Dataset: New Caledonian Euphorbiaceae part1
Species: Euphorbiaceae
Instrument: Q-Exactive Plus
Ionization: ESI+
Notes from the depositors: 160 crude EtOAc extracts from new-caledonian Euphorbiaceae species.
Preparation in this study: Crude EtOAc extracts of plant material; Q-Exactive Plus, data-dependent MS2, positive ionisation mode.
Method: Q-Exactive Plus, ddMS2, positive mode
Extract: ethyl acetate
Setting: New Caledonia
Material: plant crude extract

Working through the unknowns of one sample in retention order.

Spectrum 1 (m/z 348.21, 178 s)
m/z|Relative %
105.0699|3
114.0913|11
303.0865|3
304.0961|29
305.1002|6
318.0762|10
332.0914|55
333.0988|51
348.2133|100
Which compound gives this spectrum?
Small ions: 114.0913 C6H12NO+, 105.0699 C8H9+. No formula scored well. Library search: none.

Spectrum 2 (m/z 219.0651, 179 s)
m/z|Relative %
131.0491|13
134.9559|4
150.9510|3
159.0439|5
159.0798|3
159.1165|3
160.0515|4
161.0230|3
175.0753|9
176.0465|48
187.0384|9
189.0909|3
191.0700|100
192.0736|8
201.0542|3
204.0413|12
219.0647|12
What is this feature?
No formula scored well. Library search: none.

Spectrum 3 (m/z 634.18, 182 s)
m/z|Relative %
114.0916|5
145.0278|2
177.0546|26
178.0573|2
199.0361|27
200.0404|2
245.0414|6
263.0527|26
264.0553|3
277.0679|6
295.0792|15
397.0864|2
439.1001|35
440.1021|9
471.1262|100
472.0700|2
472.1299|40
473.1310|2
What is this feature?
Likely formula C28H34O15 ([M+Na]+, ion C28H34NaO15+). What was isolated is the M+1 isotope of that ion.

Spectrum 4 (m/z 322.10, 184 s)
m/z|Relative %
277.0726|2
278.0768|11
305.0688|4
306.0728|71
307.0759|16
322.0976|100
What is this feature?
Ion formula probably C16H17O7+. What was isolated is the M+1 isotope of that ion.

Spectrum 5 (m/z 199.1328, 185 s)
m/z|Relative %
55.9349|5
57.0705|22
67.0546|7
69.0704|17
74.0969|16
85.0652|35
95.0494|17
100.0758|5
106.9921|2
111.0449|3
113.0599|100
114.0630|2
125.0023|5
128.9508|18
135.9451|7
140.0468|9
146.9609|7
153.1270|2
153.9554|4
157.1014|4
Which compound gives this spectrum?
Small ions: 113.0599 C6H9O2+, 95.0494 C6H7O+, 85.0652 C5H9O+, 74.0969 C4H12N+, 69.0704 C5H9+, 67.0546 C5H7+, 57.0705 C4H9+. No formula scored well. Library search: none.

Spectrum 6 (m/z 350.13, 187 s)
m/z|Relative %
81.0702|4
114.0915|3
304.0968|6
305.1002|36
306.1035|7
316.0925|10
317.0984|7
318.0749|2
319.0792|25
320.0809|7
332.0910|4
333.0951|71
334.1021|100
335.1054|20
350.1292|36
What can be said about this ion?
The ion is C21H18NO4+. What was isolated is the M+2 isotope of that ion.

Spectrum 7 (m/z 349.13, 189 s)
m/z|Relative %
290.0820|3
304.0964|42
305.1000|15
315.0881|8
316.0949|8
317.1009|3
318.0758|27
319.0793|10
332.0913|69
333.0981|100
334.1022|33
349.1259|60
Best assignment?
No formula scored well. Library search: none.

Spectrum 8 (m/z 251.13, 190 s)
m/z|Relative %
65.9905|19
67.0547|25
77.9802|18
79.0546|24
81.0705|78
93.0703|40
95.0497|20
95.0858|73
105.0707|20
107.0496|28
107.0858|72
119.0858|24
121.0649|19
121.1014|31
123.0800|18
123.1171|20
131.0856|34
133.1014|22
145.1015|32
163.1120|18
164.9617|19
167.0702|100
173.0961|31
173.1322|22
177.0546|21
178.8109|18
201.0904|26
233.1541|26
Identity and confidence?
Small ions: 173.1322 C13H17+, 163.1120 C11H15O+, 145.1015 C11H13+, 133.1014 C10H13+, 131.0856 C10H11+, 123.1171 C9H15+, 119.0858 C9H11+, 107.0858 C8H11+, 107.0496 C7H7O+, 95.0858 C7H11+, 95.0497 C6H7O+, 93.0703 C7H9+, 81.0705 C6H9+, 79.0546 C6H7+, 67.0547 C5H7+. No formula scored well. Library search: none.

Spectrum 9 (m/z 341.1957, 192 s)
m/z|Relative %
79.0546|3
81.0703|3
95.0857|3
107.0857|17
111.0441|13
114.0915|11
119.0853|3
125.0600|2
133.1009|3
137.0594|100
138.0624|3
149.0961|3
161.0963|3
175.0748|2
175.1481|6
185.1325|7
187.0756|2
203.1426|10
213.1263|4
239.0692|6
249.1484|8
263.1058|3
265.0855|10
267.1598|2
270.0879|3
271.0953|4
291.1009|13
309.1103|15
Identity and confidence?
Small ions: 114.0915 C6H12NO+, 111.0441 C6H7O2+, 107.0857 C8H11+. No formula scored well. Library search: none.

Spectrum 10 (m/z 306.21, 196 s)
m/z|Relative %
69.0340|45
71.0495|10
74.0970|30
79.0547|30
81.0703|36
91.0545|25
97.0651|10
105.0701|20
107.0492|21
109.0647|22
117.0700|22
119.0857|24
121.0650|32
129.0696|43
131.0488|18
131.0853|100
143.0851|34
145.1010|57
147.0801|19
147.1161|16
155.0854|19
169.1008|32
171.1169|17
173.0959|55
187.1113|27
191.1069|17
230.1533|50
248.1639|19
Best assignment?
Small ions: 105.0701 C8H9+, 97.0651 C6H9O+, 91.0545 C7H7+, 81.0703 C6H9+, 79.0547 C6H7+, 74.0970 C4H12N+, 71.0495 C4H7O+, 69.0340 C4H5O+. No formula scored well. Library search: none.

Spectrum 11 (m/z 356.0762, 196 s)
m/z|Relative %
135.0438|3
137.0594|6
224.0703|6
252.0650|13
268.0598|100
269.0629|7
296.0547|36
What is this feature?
No formula scored well. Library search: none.

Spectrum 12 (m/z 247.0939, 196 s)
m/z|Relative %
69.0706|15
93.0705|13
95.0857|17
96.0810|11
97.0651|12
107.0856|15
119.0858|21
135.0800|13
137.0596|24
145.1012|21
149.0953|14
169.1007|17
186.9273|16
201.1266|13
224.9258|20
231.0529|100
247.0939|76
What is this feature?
Small ions: 145.1012 C11H13+, 119.0858 C9H11+, 107.0856 C8H11+, 97.0651 C6H9O+, 96.0810 C6H10N+, 95.0857 C7H11+, 93.0705 C7H9+, 69.0706 C5H9+. No formula scored well. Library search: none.

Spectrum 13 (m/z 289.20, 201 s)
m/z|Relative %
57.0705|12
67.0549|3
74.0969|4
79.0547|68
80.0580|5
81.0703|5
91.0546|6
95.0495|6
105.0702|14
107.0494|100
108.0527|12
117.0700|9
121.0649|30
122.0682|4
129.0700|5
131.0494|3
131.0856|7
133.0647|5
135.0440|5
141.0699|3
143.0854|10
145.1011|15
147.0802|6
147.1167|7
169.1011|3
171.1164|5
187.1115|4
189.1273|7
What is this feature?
Small ions: 147.1167 C11H15+, 145.1011 C11H13+, 143.0854 C11H11+, 131.0856 C10H11+, 117.0700 C9H9+, 105.0702 C8H9+, 91.0546 C7H7+, 79.0547 C6H7+, 57.0705 C4H9+. No formula scored well. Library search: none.

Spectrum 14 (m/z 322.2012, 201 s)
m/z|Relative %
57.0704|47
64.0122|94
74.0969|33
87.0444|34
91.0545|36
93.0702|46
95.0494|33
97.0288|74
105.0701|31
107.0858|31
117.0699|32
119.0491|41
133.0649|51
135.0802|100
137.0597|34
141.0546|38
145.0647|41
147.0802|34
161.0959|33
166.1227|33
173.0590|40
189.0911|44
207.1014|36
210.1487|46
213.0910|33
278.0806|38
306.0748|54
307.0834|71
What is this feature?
Small ions: 166.1227 C10H16NO+, 141.0546 C7H9O3+, 117.0699 C9H9+, 107.0858 C8H11+, 105.0701 C8H9+, 97.0288 C5H5O2+, 95.0494 C6H7O+, 93.0702 C7H9+, 91.0545 C7H7+, 87.0444 C4H7O2+, 74.0969 C4H12N+, 57.0704 C4H9+. No formula scored well. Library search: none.

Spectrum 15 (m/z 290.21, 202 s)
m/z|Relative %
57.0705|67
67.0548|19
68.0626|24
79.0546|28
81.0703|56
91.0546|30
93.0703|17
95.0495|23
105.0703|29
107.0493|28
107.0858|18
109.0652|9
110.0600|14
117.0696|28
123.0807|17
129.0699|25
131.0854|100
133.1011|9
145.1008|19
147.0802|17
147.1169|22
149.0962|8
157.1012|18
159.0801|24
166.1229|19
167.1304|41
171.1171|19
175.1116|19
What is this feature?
Small ions: 171.1171 C13H15+, 166.1229 C10H16NO+, 157.1012 C12H13+, 149.0962 C10H13O+, 147.1169 C11H15+, 133.1011 C10H13+, 131.0854 C10H11+, 129.0699 C10H9+, 123.0807 C8H11O+, 117.0696 C9H9+, 110.0600 C6H8NO+, 109.0652 C7H9O+, 107.0858 C8H11+, 107.0493 C7H7O+, 105.0703 C8H9+, 95.0495 C6H7O+, 93.0703 C7H9+, 91.0546 C7H7+, 81.0703 C6H9+, 79.0546 C6H7+, 67.0548 C5H7+, 57.0705 C4H9+. No formula scored well. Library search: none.

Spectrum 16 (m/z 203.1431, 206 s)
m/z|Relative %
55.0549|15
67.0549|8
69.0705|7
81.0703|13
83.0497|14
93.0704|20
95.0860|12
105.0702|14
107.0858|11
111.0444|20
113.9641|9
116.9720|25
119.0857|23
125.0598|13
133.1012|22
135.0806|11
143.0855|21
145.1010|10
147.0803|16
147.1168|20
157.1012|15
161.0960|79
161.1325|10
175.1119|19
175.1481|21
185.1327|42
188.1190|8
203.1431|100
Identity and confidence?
Small ions: 161.1325 C12H17+, 157.1012 C12H13+, 147.1168 C11H15+, 147.0803 C10H11O+, 145.1010 C11H13+, 143.0855 C11H11+, 135.0806 C9H11O+, 133.1012 C10H13+, 119.0857 C9H11+, 107.0858 C8H11+, 105.0702 C8H9+, 95.0860 C7H11+, 93.0704 C7H9+, 83.0497 C5H7O+, 81.0703 C6H9+, 69.0705 C5H9+, 67.0549 C5H7+. No formula scored well. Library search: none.

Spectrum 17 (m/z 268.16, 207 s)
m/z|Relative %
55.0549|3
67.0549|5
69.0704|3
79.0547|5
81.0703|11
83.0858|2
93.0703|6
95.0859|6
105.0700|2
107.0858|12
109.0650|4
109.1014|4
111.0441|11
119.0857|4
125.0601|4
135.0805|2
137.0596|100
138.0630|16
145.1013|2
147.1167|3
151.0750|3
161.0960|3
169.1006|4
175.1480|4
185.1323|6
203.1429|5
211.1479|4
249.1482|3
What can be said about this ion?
Small ions: 79.0547 C6H7+. No formula scored well. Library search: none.

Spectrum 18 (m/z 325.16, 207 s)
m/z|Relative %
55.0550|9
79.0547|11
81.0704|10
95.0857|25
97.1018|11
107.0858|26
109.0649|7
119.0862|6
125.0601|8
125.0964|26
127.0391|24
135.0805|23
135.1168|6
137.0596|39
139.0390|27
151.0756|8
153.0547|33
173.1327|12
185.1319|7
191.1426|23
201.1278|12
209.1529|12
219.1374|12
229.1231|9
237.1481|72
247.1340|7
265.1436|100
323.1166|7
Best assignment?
Small ions: 173.1327 C13H17+, 153.0547 C8H9O3+, 139.0390 C7H7O3+, 135.1168 C10H15+, 135.0805 C9H11O+, 127.0391 C6H7O3+, 125.0964 C8H13O+, 125.0601 C7H9O2+, 119.0862 C9H11+, 109.0649 C7H9O+, 107.0858 C8H11+, 97.1018 C7H13+, 95.0857 C7H11+, 81.0704 C6H9+, 79.0547 C6H7+. No formula scored well. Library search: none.

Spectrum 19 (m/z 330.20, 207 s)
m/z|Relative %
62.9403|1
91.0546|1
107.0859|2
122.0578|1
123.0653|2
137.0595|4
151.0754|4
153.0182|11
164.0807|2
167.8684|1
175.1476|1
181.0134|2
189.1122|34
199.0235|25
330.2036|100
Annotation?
Small ions: 123.0653 C4H11O4+, 107.0859 C8H11+. No formula scored well. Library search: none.
